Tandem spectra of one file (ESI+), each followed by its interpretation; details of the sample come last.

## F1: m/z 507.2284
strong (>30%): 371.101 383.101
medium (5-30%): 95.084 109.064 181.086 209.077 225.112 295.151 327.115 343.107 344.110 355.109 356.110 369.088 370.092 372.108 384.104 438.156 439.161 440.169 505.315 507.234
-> Fragment formulas: 383.101 C23H15N2O4+, 371.101 C22H15N2O4+. Tentative composition C32H31N2O4+. (p = 0.76). Eluted at 5.1 min.
Ranked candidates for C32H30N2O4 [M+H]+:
  Asterriquinone, C=CC(C)(C)n1cc(C2=C(O)C(=O)C(c3cn(C(C)(C)C=C)c4ccccc34)=C(O)C2=O)c2ccccc21, p=0.11
  Demethylasterriquinone B1, C=CC(C)(C)c1[nH]c2ccccc2c1C1=C(O)C(=O)C(c2c[nH]c3c(CC=C(C)C)cccc23)=C(O)C1=O, p=0.07
  C=CC(C)(C)n1cc(C2=C(O)C(=O)C(c3cc4ccccc4n3C(C)(C)C=C)=C(O)C2=O)c2ccccc21, p=0.04
  isoARQ, C=CC(C)(C)n1cc(C2=C(O)C(=O)C(c3c(CC=C(C)C)[nH]c4ccccc34)=C(O)C2=O)c2ccccc21, p=0.03
  other, p=0.75

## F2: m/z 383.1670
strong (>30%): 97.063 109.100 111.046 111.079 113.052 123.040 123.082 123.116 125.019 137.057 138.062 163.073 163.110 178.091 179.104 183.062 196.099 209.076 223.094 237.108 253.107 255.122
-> Tentative composition C17H28NaO8+. A better scan would help confirm this. (p = 0.66). Eluted at 5.6 min.

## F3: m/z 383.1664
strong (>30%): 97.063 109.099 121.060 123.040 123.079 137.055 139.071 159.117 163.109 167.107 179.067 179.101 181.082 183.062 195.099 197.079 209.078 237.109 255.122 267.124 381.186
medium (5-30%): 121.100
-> Tentative composition C17H28NaO8+. A better scan would help confirm this. (p = 0.61). Eluted at 5.6 min.

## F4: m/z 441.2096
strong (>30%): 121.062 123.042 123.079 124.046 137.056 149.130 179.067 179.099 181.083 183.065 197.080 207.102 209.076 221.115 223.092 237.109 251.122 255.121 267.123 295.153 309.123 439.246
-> Neutral losses: C6H10O4 to 295.153. No formula scored well. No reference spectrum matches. Eluted at 5.7 min.

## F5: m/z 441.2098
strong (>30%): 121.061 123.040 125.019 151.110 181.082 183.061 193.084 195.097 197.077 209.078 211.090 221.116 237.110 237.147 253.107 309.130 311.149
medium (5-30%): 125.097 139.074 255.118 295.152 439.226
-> Neutral losses: C6H10O4 to 295.152. Tentative composition C22H33O9+. A better scan would help confirm this. Much of the strong signal is not assigned to this ion. Eluted at 5.9 min.

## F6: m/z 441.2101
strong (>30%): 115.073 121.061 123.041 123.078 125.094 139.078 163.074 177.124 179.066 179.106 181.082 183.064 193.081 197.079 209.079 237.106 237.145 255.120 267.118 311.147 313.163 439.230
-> Tentative composition C22H33O9+. A better scan would help confirm this. Much of the strong signal is not assigned to this ion. Eluted at 6.0 min.

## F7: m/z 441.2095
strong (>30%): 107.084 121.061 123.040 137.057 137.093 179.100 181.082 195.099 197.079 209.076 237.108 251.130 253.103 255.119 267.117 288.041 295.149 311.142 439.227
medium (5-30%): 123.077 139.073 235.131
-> Neutral losses: C6H10O4 to 295.149. Tentative composition C22H33O9+. A better scan would help confirm this. Much of the strong signal is not assigned to this ion. Eluted at 6.0 min.

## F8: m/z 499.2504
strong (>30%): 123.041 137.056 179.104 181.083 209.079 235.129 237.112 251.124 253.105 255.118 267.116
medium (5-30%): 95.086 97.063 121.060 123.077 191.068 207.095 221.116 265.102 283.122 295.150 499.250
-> By mass alone: 95.086 C7H11+. No formula scored well. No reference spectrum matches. Eluted at 6.1 min.

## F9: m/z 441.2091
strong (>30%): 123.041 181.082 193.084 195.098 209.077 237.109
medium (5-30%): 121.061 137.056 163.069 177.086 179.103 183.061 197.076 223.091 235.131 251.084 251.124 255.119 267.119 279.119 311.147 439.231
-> Likely formula C20H34O9 ([M+Na]+, ion C20H34NaO9+). A better scan would help confirm this. (p = 0.81). Eluted at 6.5 min.

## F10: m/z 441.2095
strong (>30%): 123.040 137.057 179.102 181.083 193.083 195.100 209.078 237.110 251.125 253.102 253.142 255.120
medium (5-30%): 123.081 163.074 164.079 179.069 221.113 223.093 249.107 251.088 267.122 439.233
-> Likely formula C20H34O9 ([M+Na]+, ion C20H34NaO9+). A better scan would help confirm this. (p = 0.79). Eluted at 6.6 min.

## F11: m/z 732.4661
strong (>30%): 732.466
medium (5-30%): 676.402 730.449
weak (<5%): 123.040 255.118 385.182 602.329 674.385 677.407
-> Neutral losses: C4H8 to 676.402. Formula candidates: C39H67NNaO10+ (100% of fragment height). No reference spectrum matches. Eluted at 6.6 min.

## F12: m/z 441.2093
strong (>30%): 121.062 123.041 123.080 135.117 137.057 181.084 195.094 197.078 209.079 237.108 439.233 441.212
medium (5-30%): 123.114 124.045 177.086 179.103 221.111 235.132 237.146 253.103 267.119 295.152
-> Neutral losses: C6H10O4 to 295.152. Likely formula C20H34O9 ([M+Na]+, ion C20H34NaO9+). A better scan would help confirm this. (p = 0.81). Eluted at 6.6 min.

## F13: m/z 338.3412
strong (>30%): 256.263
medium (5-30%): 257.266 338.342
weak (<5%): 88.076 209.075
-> Fragment formulas: 256.263 C16H34NO+, 88.076 C4H10NO+. [M+H]+ of C22H43NO; probably N-cyclohexylhexadecanamide, CCCCCCCCCCCCCCCC(=O)NC1CCCCC1 or a near isomer. Class: Fatty Acyls. (p = 0.74). Eluted at 6.7 min.
Ranked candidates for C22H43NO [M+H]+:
  N-cyclohexylhexadecanamide, CCCCCCCCCCCCCCCC(=O)NC1CCCCC1, p=0.74
  other, p=0.26

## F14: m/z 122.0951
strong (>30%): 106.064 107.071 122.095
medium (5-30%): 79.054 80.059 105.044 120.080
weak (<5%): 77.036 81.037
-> Neutral losses: C2H7N to 77.036. Assigned ions: 106.064 C7H8N+, 79.054 C6H7+. Likely formula C8H11N ([M+H]+, ion C8H12N+). Eluted at 6.7 min.

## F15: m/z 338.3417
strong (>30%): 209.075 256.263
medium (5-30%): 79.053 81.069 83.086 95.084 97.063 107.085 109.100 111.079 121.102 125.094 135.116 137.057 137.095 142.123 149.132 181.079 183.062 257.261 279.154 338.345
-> Likely formula C22H43NO ([M+H]+, ion C22H44NO+). Class: Fatty Acyls. (p = 0.78). Eluted at 6.7 min.
Ranked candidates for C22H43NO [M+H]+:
  N-cyclohexylhexadecanamide, CCCCCCCCCCCCCCCC(=O)NC1CCCCC1, p=0.41
  other, p=0.59

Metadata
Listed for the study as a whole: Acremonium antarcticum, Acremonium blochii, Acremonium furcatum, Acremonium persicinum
MS platform: impact HD
Preparation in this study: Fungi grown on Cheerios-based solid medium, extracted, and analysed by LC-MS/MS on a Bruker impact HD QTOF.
Run details: material: fungal culture extract; medium: Cheerios-based medium
Project: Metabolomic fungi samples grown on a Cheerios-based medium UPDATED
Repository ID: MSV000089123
